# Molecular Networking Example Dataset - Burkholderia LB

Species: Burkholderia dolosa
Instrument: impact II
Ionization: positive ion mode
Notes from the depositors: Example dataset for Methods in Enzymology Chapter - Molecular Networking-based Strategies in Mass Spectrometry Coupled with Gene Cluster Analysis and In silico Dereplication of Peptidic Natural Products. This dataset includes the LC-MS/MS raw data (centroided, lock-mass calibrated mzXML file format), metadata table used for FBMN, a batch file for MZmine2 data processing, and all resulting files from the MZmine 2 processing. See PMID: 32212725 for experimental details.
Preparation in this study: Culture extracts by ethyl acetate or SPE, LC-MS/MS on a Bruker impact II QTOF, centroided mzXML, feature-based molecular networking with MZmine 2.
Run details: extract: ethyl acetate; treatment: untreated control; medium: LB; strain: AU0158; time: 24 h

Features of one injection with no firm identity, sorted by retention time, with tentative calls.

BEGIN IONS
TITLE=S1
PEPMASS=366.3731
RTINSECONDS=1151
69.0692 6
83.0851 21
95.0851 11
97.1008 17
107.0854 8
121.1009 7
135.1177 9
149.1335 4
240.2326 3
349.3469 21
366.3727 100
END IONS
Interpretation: Ion C24H48NO+, likely [M+H]+ of C24H47NO; structure open.
Fragment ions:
  m/z 69.0692 C5H9+
  m/z 83.0851 C6H11+
  m/z 95.0851 C7H11+
  m/z 97.1008 C7H13+
  m/z 107.0854 C8H11+
  m/z 121.1009 C9H13+
  m/z 135.1177 C10H15+
  m/z 149.1335 C11H17+
  m/z 240.2326 C15H30NO+
  m/z 349.3469 C24H45O+
  m/z 366.3727 C24H48NO+ (precursor)

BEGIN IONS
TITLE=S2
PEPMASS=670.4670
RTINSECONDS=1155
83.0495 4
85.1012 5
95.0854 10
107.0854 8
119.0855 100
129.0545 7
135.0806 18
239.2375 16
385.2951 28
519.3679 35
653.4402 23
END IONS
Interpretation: Best ion formula, uncertain: C40H64NO7+.
Fragment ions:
  m/z 85.1012 C6H13+
  m/z 95.0854 C7H11+
  m/z 107.0854 C8H11+
  m/z 119.0855 C9H11+
  m/z 129.0545 C6H9O3+
  m/z 135.0806 C9H11O+
  m/z 239.2375 C16H31O+
  m/z 385.2951 C22H41O5+
  m/z 519.3679 C31H51O6+
  m/z 653.4402 C40H61O7+
Candidates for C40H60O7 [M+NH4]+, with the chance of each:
  CCCCCCCCCCCCCCCC(=O)OCC(O)C1OC(c2ccc(C)c(C)c2)OC2COC(c3ccc(C)c(C)c3)OC21 (in silico) 0.11
  CCCCCCCCCCCCCCCC(=O)OC(CO)C1OC(c2ccc(C)c(C)c2)OC2COC(c3ccc(C)c(C)c3)OC21 (in silico) 0.03
  not listed 0.86

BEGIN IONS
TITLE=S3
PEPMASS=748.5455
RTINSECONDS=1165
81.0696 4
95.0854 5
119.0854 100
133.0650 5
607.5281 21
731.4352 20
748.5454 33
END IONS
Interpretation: Tentative formulas, best first: C40H79NO9P+ 0.21. Losses from the precursor: C2H8NO4P to 607.5281.

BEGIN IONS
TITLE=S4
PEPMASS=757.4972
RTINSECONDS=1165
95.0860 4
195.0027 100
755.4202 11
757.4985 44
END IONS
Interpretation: Ion C39H75NaO10P+, likely [M+Na]+ of C39H75O10P; structure open.
Fragment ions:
  m/z 195.0027 C3H9NaO6P+
  m/z 757.4985 C39H75NaO10P+ (precursor)

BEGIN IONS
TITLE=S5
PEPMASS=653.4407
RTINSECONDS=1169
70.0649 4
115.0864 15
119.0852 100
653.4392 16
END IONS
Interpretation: Best ion formula, uncertain: C40H61O7+. Another ion of the same compound would help confirm this.
Fragment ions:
  m/z 119.0852 C9H11+
  m/z 653.4392 C40H61O7+ (precursor)

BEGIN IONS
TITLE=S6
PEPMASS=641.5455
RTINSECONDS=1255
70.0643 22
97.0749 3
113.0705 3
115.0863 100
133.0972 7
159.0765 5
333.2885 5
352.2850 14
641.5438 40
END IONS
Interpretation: Ion C37H73N2O6+, likely [M+H]+ of C37H72N2O6; structure open. Class: Carboxylic acids and derivatives.
Fragment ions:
  m/z 70.0643 C4H8N+
  m/z 115.0863 C5H11N2O+
  m/z 133.0972 C5H13N2O2+
  m/z 159.0765 C6H11N2O3+
  m/z 333.2885 C21H37N2O+
  m/z 352.2850 C21H38NO3+
  m/z 641.5438 C37H73N2O6+ (precursor)

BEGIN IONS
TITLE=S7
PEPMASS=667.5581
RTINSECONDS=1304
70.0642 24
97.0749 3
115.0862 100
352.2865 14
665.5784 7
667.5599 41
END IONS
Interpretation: Best ion formula, uncertain: C39H75N2O6+. Class: Carboxylic acids and derivatives.
Fragment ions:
  m/z 70.0642 C4H8N+
  m/z 115.0862 C5H11N2O+
  m/z 667.5599 C39H75N2O6+ (precursor)

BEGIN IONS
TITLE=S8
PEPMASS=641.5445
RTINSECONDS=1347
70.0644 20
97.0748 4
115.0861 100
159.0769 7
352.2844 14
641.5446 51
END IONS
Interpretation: Ion C37H73N2O6+, likely [M+H]+ of C37H72N2O6; structure open. Class: Carboxylic acids and derivatives.
Fragment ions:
  m/z 70.0644 C4H8N+
  m/z 115.0861 C5H11N2O+
  m/z 159.0769 C6H11N2O3+
  m/z 352.2844 C21H38NO3+
  m/z 641.5446 C37H73N2O6+ (precursor)
